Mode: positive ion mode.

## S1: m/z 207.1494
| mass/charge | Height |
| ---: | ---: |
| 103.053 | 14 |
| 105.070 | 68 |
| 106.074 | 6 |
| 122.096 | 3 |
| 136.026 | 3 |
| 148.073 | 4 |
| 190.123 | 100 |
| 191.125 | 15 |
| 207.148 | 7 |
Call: [M+H]+ of C12H18N2O; best candidate, uncertain: 4-amino-N-(2-phenylethyl)butanamide, NCCCC(=O)NCCc1ccccc1. Confidence 0.68. RT = 104 s.
Possible structures for C12H18N2O [M+H]+ (probability): 4-amino-N-(2-phenylethyl)butanamide, NCCCC(=O)NCCc1ccccc1 (68%); none of these (32%)
Peak assignments: 103.053 = C8H7+; 105.070 = C8H9+; 190.123 = C12H16NO+; 207.148 = precursor

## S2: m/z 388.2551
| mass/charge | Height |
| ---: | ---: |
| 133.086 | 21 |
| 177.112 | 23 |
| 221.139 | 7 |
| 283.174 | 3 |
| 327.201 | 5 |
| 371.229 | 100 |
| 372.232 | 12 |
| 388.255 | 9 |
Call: [M+NH4]+ of C16H34O9, probably Octaethylene glycol, OCCOCCOCCOCCOCCOCCOCCOCCO. Likely class: Organooxygen compounds. Confidence 0.89. RT = 156 s.
Possible structures for C16H34O9 [M+NH4]+ (probability): Octaethylene glycol, OCCOCCOCCOCCOCCOCCOCCOCCO (89%); none of these (11%)
Peak assignments: 133.086 = C6H13O3+ (piece *CCOCCOCCO); 177.112 = C8H17O4+ (piece *CCOCCOCCOCCO); 327.201 = C14H31O8+ (piece *OCCOCCOCCOCCOCCOCCOCCO); 371.229 = C16H35O9+; 388.255 = precursor

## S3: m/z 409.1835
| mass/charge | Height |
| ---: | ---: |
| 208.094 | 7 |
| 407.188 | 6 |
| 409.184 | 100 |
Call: [M+K]+ of C16H34O9, probably Octaethylene glycol, OCCOCCOCCOCCOCCOCCOCCOCCO. Another ion of the same compound would help confirm this. Confidence 0.82. RT = 156 s

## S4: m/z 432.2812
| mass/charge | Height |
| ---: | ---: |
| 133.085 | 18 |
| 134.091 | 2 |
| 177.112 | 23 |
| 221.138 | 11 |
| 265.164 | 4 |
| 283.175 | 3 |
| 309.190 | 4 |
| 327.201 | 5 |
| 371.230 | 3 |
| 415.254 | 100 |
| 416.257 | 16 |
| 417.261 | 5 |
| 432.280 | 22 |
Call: [M+NH4]+ of C18H38O10, probably Nonaethylene glycol, OCCOCCOCCOCCOCCOCCOCCOCCOCCO. Confidence 0.85. RT = 160 s.
Possible structures for C18H38O10 [M+NH4]+ (probability): Nonaethylene glycol, OCCOCCOCCOCCOCCOCCOCCOCCOCCO (85%); none of these (15%)
Peak assignments: 133.085 = C6H13O3+ (piece *CCOCCOCCO); 177.112 = C8H17O4+ (piece *CCOCCOCCOCCO); 221.138 = C10H21O5+ (piece *CCOCCOCCOCCOCCO); 327.201 = C14H31O8+ (piece *OCCOCCOCCOCCOCCOCCOCCO); 415.254 = C18H39O10+; 432.280 = precursor

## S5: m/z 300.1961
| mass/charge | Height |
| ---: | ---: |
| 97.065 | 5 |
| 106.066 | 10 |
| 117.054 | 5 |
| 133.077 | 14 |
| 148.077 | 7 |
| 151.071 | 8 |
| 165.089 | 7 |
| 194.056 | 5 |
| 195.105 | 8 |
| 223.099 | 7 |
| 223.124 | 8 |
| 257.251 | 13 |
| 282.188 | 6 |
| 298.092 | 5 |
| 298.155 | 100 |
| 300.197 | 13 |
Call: Ion formula probably C19H26NO2+. Some main peaks are unassigned, so the spectrum may be mixed. RT = 161 s

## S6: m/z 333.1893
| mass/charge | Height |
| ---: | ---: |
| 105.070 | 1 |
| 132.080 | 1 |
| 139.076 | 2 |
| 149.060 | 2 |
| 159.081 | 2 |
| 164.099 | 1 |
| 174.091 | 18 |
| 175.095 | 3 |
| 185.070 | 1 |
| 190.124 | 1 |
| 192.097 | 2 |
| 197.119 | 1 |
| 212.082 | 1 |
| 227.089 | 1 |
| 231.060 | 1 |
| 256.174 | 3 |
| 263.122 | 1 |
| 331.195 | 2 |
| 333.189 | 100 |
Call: Small ions: 132.080 C9H10N+, 105.070 C8H9+. RT = 163 s

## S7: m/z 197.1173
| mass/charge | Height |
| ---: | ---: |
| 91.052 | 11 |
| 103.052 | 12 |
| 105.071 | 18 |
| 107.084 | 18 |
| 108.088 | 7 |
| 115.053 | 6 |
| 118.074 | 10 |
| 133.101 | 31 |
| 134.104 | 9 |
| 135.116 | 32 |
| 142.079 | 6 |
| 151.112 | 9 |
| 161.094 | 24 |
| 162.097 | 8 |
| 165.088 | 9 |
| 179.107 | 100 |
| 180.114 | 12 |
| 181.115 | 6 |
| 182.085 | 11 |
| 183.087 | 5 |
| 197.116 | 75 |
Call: [M+H]+ of C11H16O3, probably Loliolide, CC1(C)CC(O)CC2(C)OC(=O)C=C12. This scan alone may not settle the call. Confidence 0.82. RT = 165 s.
Possible structures for C11H16O3 [M+H]+ (probability): Loliolide, CC1(C)CC(O)CC2(C)OC(=O)C=C12 (82%); none of these (18%)
Peak assignments: 105.071 = C8H9+; 133.101 = C10H13+; 135.116 = C10H15+; 151.112 = C10H15O+; 179.107 = C11H15O2+; 197.116 = precursor

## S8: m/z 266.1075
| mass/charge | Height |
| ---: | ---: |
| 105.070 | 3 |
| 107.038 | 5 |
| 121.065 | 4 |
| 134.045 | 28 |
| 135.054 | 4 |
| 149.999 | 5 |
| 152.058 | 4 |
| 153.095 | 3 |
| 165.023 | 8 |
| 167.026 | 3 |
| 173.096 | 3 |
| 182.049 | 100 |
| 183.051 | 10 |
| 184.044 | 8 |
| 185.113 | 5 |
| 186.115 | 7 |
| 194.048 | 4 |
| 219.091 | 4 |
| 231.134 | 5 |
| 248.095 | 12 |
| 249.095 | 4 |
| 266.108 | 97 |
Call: [M+H]+ of C11H15N5OS, probably CSc1nc(NCC=C(C)CO)c2[nH]cnc2n1. Confidence 0.70. RT = 166 s.
Possible structures for C11H15N5OS [M+H]+ (probability): CSc1nc(NCC=C(C)CO)c2[nH]cnc2n1 (70%); none of these (30%)
Peak assignments: 121.065 = C8H9O+; 165.023 = C6H5N4S+ (piece *c1nc(SC)nc2nc[nH]c12); 182.049 = C6H8N5S+ (piece *Nc1nc(SC)nc2nc[nH]c12); 194.048 = C7H8N5S+ (piece *CNc1nc(SC)nc2nc[nH]c12); 248.095 = C11H14N5S+; 266.108 = precursor

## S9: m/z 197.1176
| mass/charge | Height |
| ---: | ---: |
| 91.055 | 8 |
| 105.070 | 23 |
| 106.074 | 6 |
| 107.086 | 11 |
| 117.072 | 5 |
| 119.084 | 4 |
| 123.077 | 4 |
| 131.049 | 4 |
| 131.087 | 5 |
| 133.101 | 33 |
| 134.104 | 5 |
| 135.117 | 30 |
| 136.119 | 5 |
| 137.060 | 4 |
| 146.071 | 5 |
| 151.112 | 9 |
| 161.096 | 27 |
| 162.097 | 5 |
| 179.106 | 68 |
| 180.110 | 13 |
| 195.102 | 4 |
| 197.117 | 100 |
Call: [M+H]+ of C11H16O3, probably Loliolide, CC1(C)CC(O)CC2(C)OC(=O)C=C12. Confidence 0.81. RT = 169 s.
Possible structures for C11H16O3 [M+H]+ (probability): Loliolide, CC1(C)CC(O)CC2(C)OC(=O)C=C12 (81%); none of these (19%)
Peak assignments: 91.055 = C7H7+; 105.070 = C8H9+; 107.086 = C8H11+; 119.084 = C9H11+; 131.049 = C9H7O+; 133.101 = C10H13+; 135.117 = C10H15+; 137.060 = C8H9O2+; 151.112 = C10H15O+; 161.096 = C11H13O+; 179.106 = C11H15O2+; 197.117 = precursor

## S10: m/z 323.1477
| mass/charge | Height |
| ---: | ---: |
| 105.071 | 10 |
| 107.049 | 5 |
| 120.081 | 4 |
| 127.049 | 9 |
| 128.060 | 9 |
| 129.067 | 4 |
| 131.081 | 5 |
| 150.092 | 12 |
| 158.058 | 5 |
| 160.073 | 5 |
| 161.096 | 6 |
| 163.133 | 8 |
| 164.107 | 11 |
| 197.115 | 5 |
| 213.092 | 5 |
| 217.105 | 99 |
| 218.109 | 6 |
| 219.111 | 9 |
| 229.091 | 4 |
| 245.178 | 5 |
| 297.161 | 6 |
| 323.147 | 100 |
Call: Small ions: 163.133 C8H19O3+, 150.092 C9H12NO+, 105.071 C8H9+. RT = 170 s

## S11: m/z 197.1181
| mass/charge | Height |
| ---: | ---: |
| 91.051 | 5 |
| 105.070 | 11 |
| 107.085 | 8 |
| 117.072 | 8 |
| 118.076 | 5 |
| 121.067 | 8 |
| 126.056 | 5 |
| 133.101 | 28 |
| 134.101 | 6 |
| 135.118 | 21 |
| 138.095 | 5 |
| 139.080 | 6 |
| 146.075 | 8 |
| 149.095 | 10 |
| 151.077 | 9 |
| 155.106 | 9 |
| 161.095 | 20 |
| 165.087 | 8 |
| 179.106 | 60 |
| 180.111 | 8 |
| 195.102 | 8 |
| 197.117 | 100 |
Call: Tentatively Loliolide, CC1(C)CC(O)CC2(C)OC(=O)C=C12 or a related isomer (C11H16O3, [M+H]+). Confidence 0.64. RT = 170 s.
Possible structures for C11H16O3 [M+H]+ (probability): Loliolide, CC1(C)CC(O)CC2(C)OC(=O)C=C12 (43%); none of these (57%)
Peak assignments: 105.070 = C8H9+; 107.085 = C8H11+; 133.101 = C10H13+; 155.106 = C9H15O2+; 161.095 = C11H13O+; 179.106 = C11H15O2+; 197.117 = precursor

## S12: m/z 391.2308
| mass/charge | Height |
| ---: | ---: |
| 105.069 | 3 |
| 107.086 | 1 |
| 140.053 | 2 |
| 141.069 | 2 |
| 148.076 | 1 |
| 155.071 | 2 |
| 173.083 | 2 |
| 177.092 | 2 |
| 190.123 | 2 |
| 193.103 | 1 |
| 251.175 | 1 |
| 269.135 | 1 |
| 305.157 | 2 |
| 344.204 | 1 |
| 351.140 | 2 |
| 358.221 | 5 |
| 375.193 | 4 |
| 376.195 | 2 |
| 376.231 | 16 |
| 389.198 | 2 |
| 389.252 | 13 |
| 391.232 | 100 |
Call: Small ions: 155.071 C8H11O3+, 107.086 C8H11+. RT = 174 s

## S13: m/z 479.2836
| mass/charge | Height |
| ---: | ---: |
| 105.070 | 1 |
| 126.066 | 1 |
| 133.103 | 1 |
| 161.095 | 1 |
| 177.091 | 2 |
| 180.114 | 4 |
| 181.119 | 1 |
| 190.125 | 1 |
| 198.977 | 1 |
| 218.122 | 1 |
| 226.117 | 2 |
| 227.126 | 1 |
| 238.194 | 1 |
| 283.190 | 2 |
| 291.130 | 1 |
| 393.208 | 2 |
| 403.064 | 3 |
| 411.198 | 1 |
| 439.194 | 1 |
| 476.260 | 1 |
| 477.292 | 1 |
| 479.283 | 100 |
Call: Small ions: 105.070 C8H9+. RT = 176 s

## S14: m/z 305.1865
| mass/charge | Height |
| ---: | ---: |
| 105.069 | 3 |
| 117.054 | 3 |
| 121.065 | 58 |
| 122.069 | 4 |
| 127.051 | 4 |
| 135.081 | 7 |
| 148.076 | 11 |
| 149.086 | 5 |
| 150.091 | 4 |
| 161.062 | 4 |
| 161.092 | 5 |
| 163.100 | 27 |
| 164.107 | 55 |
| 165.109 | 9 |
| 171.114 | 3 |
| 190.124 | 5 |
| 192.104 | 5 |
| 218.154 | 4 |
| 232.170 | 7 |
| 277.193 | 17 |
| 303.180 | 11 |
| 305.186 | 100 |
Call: Likely formula C17H24N2O3 ([M+H]+, ion C17H25N2O3+). Confidence 0.84. RT = 177 s.
Peak assignments: 105.069 = C8H9+; 117.054 = C5H9O3+; 121.065 = C8H9O+; 127.051 = C5H7N2O2+; 135.081 = C9H11O+; 148.076 = C9H10NO+; 150.091 = C9H12NO+; 161.092 = C6H13N2O3+; 163.100 = C10H13NO+•; 164.107 = C10H14NO+; 190.124 = C12H16NO+; 218.154 = C14H20NO+; 232.170 = C15H22NO+; 305.186 = precursor

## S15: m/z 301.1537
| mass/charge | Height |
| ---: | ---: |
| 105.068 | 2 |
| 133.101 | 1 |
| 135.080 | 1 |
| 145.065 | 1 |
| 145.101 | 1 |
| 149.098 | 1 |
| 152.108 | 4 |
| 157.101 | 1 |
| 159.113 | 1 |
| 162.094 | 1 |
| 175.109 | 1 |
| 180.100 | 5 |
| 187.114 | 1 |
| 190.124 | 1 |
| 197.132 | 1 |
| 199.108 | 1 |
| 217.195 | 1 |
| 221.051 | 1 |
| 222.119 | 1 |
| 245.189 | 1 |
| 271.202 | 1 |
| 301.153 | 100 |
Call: Small ions: 157.101 C12H13+, 152.108 C9H14NO+, 145.101 C11H13+, 133.101 C10H13+. RT = 179 s

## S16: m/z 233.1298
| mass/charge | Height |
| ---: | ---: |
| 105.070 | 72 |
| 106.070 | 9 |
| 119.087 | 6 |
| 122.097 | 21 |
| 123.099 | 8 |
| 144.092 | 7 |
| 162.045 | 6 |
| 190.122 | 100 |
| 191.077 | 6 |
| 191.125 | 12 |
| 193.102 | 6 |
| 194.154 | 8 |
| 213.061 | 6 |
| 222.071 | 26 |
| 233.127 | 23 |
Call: Losses from the precursor: HNCO to 190.122. Small ions: 122.097 C8H12N+, 105.070 C8H9+. Ranked ion formulas (unconfirmed): C13H17N2O2+ (score 0.26, explains 42%). RT = 180 s

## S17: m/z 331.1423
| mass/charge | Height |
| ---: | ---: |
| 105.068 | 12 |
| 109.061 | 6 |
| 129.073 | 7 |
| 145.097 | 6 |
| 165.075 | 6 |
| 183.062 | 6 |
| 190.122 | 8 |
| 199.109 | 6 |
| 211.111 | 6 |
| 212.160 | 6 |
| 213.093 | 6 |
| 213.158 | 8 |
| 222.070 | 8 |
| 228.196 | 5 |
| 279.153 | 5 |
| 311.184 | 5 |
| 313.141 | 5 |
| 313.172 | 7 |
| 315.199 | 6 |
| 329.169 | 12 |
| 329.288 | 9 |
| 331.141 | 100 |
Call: Ion formula probably C19H20N2NaO2+. Another ion of the same compound would help confirm this. RT = 181 s

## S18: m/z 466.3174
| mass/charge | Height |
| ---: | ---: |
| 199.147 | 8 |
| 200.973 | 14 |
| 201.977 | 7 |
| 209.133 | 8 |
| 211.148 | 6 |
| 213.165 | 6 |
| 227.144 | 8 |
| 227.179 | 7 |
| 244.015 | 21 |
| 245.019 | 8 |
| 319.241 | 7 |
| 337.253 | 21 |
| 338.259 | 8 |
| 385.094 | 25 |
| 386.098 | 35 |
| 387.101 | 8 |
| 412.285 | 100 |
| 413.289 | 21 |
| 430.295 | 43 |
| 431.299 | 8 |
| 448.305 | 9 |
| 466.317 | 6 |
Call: [M+H]+ of C26H43NO6, probably glycocholic acid, CC(CCC(=O)NCC(=O)O)C1CCC2C3C(O)CC4CC(O)CCC4(C)C3CC(O)C12C. Confidence 0.86. RT = 183 s.
Possible structures for C26H43NO6 [M+H]+ (probability): glycocholic acid, CC(CCC(=O)NCC(=O)O)C1CCC2C3C(O)CC4CC(O)CCC4(C)C3CC(O)C12C (86%); none of these (14%)
Peak assignments: 199.147 = C15H19+; 209.133 = C16H17+; 211.148 = C16H19+; 227.144 = C16H19O+; 227.179 = C17H23+; 319.241 = C24H31+; 337.253 = C24H33O+; 412.285 = C26H38NO3+; 430.295 = C26H40NO4+; 448.305 = C26H42NO5+; 466.317 = precursor

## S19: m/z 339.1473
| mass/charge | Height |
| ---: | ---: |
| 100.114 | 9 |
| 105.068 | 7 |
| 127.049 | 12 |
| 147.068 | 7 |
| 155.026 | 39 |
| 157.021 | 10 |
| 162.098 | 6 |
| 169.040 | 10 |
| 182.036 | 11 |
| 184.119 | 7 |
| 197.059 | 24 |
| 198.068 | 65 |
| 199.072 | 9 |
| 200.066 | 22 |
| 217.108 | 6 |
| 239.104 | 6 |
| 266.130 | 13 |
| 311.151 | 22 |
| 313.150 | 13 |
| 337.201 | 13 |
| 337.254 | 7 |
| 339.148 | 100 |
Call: Losses from the precursor: CO to 311.151. Small ions: 127.049 C5H7N2O2+. RT = 183 s

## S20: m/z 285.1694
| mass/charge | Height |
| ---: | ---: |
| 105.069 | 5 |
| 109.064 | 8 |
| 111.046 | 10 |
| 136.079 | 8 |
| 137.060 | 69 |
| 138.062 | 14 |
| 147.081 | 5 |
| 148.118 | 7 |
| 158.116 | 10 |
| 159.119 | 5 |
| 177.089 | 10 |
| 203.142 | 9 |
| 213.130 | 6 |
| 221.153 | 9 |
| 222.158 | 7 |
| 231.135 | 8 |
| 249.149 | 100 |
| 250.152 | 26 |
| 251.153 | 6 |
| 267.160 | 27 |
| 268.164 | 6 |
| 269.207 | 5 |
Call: Likely formula C15H24O5 ([M+H]+, ion C15H25O5+). Confidence 0.83. RT = 183 s.
Peak assignments: 105.069 = C8H9+; 109.064 = C7H9O+; 137.060 = C8H9O2+; 147.081 = C10H11O+; 203.142 = C14H19O+; 221.153 = C14H21O2+; 249.149 = C15H21O3+; 267.160 = C15H23O4+

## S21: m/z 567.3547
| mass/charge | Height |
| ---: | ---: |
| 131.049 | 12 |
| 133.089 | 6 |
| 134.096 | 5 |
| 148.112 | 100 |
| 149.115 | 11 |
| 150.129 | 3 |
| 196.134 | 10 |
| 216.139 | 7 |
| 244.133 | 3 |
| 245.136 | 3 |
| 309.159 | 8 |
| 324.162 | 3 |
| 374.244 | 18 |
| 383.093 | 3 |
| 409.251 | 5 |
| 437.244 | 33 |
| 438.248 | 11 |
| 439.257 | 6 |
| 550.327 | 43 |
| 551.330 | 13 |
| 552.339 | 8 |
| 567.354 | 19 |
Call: Ion formula probably C32H47N4O5+. Confidence 0.67. RT = 184 s.
Peak assignments: 131.049 = C9H7O+; 134.096 = C9H12N+; 148.112 = C10H14N+; 196.134 = C11H18NO2+; 216.139 = C14H18NO+; 309.159 = C19H21N2O2+; 374.244 = C21H32N3O3+; 437.244 = C26H33N2O4+; 439.257 = C26H35N2O4+; 550.327 = C32H44N3O5+; 567.354 = precursor

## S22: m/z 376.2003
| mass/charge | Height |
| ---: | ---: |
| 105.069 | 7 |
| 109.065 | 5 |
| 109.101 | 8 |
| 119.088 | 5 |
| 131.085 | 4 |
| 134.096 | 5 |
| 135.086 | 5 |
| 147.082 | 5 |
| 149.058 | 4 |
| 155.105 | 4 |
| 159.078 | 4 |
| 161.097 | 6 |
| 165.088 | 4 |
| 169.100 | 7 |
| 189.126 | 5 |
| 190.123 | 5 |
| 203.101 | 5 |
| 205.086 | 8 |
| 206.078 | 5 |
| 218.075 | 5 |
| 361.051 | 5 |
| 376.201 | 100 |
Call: Likely formula C21H27N3O2 ([M+Na]+, ion C21H27N3NaO2+). Another ion of the same compound would help confirm this. Confidence 0.88. RT = 189 s.
Peak assignments: 105.069 = C8H9+; 109.065 = C7H9O+; 109.101 = C8H13+; 131.085 = C10H11+; 134.096 = C9H12N+; 149.058 = C7H7N3O+•; 155.105 = C7H16NaO2+; 159.078 = C9H12NaO+; 165.088 = C8H14NaO2+; 169.100 = C13H13+; 189.126 = C13H17O+; 190.123 = C12H16NO+; 205.086 = C13H12NNa+•; 376.201 = precursor

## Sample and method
Sample origin: Cyanobacteria
MS platform: maXis
Title: Cyanobacteria Plate 32 33 34
